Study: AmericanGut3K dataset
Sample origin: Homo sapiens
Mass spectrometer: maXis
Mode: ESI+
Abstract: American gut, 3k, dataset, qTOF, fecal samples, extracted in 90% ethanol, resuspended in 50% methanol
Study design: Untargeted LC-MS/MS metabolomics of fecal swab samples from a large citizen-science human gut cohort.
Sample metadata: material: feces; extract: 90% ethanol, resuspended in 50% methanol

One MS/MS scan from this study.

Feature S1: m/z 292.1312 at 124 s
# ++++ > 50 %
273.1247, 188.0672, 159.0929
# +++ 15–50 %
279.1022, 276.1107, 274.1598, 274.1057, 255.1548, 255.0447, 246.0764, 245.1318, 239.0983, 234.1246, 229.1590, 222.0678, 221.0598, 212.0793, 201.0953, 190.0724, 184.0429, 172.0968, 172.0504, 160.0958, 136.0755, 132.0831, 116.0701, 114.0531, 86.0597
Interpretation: Fragments with one fitting formula: 116.0701 C5H10NO2+, 86.0597 C4H8NO+.
